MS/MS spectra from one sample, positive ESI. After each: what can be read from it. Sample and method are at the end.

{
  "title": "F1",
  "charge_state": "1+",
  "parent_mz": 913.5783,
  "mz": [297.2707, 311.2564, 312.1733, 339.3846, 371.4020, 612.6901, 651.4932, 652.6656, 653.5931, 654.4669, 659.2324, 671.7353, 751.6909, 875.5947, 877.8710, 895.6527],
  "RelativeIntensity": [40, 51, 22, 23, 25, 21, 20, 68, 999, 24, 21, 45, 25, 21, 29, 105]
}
Best ion formula, uncertain: C49H86O13P+. This ion alone may not settle the call. Observed at 45.6 min.

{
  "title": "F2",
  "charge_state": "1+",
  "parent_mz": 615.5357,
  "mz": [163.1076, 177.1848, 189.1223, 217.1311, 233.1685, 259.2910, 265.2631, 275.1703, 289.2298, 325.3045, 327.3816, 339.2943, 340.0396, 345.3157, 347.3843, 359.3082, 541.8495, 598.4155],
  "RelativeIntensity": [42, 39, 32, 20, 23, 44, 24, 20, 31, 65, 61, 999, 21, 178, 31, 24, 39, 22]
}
Best ion formula, uncertain: C40H71O4+. Much of the strong signal is not assigned to this ion. Observed at 45.7 min.

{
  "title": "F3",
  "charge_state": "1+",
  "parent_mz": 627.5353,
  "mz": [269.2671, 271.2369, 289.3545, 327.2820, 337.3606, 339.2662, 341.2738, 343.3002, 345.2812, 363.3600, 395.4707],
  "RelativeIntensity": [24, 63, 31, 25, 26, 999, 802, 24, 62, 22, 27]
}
The ion is C41H71O4+. A better scan would help confirm this. Observed at 45.7 min.

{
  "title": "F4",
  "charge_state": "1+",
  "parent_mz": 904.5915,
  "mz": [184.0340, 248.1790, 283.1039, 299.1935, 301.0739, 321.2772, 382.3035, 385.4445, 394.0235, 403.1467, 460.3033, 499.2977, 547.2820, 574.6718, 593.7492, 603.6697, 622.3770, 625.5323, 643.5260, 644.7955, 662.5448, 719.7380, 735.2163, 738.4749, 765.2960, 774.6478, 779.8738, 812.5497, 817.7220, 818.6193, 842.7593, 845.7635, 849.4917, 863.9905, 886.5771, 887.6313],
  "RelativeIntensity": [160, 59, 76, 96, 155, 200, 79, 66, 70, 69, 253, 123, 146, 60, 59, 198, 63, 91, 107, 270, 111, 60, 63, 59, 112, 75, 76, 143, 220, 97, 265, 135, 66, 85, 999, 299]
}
Best ion formula, uncertain: C45H88NNaO13P+. This ion alone may not settle the call. (p = 0.86). Observed at 45.7 min.
Assigned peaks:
- 283.1039 C10H19O9+
- 321.2772 C19H38NaO2+
- 643.5260 C39H72NaO5+
- 774.6478 C44H88NO9+ (CNaO4P lost)
- 886.5771 C45H86NNaO12P+ (H2O lost)

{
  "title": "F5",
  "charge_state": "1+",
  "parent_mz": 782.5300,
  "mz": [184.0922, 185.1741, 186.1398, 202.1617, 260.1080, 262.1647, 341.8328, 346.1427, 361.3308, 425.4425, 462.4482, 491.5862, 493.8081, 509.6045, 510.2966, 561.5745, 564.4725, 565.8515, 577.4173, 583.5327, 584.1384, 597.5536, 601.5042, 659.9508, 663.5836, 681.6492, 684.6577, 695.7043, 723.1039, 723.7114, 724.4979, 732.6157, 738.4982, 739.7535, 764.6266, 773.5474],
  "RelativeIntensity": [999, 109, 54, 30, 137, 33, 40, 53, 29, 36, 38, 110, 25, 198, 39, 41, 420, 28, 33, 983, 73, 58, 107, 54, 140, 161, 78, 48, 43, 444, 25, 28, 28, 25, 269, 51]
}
Best ion formula, uncertain: C43H77NO9P+. A better scan would help confirm this. Much of the strong signal is not assigned to this ion. Observed at 45.8 min.

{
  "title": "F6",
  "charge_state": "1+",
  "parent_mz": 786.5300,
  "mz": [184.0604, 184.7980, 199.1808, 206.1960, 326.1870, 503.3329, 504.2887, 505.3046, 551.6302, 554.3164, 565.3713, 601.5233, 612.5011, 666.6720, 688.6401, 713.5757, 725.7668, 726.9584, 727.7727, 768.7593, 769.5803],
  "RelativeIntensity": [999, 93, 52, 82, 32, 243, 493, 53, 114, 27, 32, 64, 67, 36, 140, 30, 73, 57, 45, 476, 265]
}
Likely the lipid PS 36:3 (C42H76NO10P, [M+H]+). Observed at 45.9 min.

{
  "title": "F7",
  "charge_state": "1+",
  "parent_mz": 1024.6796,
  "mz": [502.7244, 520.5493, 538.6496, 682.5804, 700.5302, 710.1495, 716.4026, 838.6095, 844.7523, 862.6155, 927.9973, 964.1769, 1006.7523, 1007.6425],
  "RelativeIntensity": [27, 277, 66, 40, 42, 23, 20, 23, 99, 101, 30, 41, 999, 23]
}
Best ion formula, uncertain: C52H98NO18+. A better scan would help confirm this. Much of the strong signal is not assigned to this ion. Observed at 46.0 min.

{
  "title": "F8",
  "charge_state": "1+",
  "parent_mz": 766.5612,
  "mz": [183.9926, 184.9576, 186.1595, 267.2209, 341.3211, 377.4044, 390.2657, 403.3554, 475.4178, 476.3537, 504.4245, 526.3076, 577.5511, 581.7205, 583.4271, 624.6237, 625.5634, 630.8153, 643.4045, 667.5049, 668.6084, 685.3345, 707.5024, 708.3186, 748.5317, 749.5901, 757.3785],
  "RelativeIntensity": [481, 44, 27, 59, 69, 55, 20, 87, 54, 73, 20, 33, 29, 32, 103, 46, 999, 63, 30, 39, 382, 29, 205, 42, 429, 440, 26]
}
Best ion formula, uncertain: C40H81NO10P+. Observed at 46.0 min.

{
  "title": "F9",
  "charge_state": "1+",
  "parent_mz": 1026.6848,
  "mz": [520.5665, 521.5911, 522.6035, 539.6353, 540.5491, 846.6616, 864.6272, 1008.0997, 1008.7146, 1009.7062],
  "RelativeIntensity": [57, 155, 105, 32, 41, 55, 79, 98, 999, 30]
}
Best ion formula, uncertain: C52H98NO18+. What was isolated is the M+2 isotope of that ion. Observed at 46.1 min.

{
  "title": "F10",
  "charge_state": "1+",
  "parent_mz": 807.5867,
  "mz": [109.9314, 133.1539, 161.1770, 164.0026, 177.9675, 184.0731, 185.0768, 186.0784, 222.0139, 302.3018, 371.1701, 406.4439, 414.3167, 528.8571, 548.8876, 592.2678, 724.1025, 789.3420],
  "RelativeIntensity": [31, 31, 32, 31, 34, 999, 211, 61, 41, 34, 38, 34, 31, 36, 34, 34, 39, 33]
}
Likely the lipid PC 34:2;O2 (C42H80NO10P, [M+NH4]+). (p = 0.77). Observed at 46.1 min.
Assigned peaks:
- 184.0731 C5H15NO4P+

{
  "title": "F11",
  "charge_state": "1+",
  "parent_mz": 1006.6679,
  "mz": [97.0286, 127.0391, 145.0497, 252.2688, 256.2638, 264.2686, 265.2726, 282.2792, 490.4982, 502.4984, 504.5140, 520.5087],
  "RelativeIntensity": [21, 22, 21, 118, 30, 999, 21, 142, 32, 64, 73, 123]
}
Tentatively iGb3Cer d18:1/16:0, CCCCCCCCCCCCCC=CC(O)C(COC1OC(CO)C(OC2OC(CO)C(O)C(OC3OC(CO)C(O)C(O)C3O)C2O)C(O)C1O)NC(=O)CCCCCCCCCCCCCCC or a related isomer (C52H97NO18, [M+H-H2O]+). (p = 0.53). Observed at 46.1 min.
Candidates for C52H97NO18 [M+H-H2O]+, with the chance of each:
- CCCCCCCCCCCCCC=CC(O)C(COC1OC(CO)C(OC2OC(CO)C(OC3OC(CO)C(O)C(O)C3O)C(O)C2O)C(O)C1O)NC(=O)CCCCCCCCCCCCCCC, p=24%
- iGb3Cer d18:1/16:0, CCCCCCCCCCCCCC=CC(O)C(COC1OC(CO)C(OC2OC(CO)C(O)C(OC3OC(CO)C(O)C(O)C3O)C2O)C(O)C1O)NC(=O)CCCCCCCCCCCCCCC, p=6%
- CCCCCCCCCCCCCC=CC(O)C(COC1OC(COC2OC(COC3OC(CO)C(O)C(O)C3O)C(O)C(O)C2O)C(O)C(O)C1O)NC(=O)CCCCCCCCCCCCCCC, p=4%
- other, p=66%
Assigned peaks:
- 252.2688 C17H34N+
- 264.2686 C18H34N+
- 282.2792 C18H36NO+
- 502.4984 C34H64NO+
- 504.5140 C34H66NO+

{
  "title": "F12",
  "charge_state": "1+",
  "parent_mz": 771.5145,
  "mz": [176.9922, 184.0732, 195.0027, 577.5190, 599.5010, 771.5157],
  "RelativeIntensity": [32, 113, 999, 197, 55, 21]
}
Best ion formula, uncertain: C40H77NaO10P+. Observed at 46.2 min.
Assigned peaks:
- 184.0732 C9H12O4+•
- 195.0027 C3H9NaO6P+
- 771.5157 C40H77NaO10P+ (precursor)

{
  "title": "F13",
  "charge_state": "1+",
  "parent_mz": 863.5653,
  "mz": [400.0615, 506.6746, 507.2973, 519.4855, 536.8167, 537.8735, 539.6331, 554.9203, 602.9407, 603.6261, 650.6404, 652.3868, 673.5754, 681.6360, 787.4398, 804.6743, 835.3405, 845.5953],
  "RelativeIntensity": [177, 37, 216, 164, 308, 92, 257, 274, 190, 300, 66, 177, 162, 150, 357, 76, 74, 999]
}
Best ion formula, uncertain: C50H80NaO10+. Much of the strong signal is not assigned to this ion. Observed at 46.2 min.

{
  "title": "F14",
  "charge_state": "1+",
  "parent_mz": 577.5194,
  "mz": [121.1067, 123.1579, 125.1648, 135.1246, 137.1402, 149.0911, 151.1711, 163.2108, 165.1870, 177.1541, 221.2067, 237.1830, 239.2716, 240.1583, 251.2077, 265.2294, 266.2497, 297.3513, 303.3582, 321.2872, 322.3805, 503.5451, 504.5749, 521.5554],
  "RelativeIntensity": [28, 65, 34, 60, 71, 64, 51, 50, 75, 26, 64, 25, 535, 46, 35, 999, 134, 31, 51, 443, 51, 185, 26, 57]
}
Best ion formula, uncertain: C37H69O4+. A better scan would help confirm this. Observed at 46.3 min.

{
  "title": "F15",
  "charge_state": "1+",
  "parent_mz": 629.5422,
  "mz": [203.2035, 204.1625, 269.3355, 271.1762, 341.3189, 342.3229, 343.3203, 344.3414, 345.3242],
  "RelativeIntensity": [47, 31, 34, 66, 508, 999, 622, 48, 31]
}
Best ion formula, uncertain: C41H71O4+. What was isolated is the M+2 isotope of that ion. (p = 0.60). Observed at 46.3 min.

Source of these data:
Species: Homo sapiens
Acquired on: LTQ Orbitrap Velos
Preparation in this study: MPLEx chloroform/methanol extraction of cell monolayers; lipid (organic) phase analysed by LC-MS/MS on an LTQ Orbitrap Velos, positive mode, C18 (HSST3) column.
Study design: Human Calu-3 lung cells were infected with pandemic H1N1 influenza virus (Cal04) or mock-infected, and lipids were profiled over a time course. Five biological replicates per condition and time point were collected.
Material: cultured lung cells, lipid extract
Time: 12 h
Treatment: mock infection
Extract: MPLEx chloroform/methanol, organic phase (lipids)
Strain: Calu-3
Method: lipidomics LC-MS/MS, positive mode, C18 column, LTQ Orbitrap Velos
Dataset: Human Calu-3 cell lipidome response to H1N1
